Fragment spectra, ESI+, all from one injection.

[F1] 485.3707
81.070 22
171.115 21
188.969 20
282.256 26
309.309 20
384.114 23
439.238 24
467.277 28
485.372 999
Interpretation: Composition C28H50N2NaO3+; not identified further. Another ion of the same compound would help confirm this. Retention time: 274 s.

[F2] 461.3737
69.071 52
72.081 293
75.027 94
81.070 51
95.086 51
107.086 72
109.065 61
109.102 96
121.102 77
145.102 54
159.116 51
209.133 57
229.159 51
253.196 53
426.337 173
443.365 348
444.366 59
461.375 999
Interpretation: C28H49N2O3+; most likely C28H48N2O3 as [M+H]+. No structure assigned. Retention time: 270 s.
Annotated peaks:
m/z 69.071 C5H9+
m/z 72.081 C4H10N+
m/z 81.070 C6H9+
m/z 95.086 C7H11+
m/z 107.086 C8H11+
m/z 109.065 C7H9O+
m/z 109.102 C8H13+
m/z 121.102 C9H13+
m/z 145.102 C11H13+
m/z 159.116 C12H15+
m/z 209.133 C16H17+
m/z 229.159 C16H21O+
m/z 253.196 C19H25+
m/z 426.337 C28H44NO2+
m/z 443.365 C28H47N2O2+
m/z 461.375 C28H49N2O3+ (precursor)
Candidates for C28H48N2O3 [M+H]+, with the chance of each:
CC(=CCC(=O)NCCCCN)C1CCC2C3C(O)CC4CC(O)CCC4(C)C3CCC12C (in silico) (8%)
CC(CCC(=O)NCCCCN)C1CCC2C3CCC4CC(=O)CCC4(C)C3CC(O)C12C (in silico) (3%)
something else (89%)

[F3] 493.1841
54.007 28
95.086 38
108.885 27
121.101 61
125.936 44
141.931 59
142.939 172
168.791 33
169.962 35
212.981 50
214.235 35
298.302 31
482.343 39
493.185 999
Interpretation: Fragments with one fitting formula: 121.101 C9H13+, 95.086 C7H11+. Retention time: 276 s.

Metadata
Organism or sample type: Rattus norvegicus
Mass spectrometer: Q Exactive
Sample metadata: treatment: prebiotic diet (GOS and polydextrose); strain: Sprague Dawley; time: time point 3; method: C18 reverse phase, positive mode, Q Exactive; sleep: sleep deprivation; extract: methanol-water methanol-water (1:1); material: feces; latitude and longitude as deposited: 42.06 N, 87.67 W
Data set: ONR Primary - Stool and Plasma
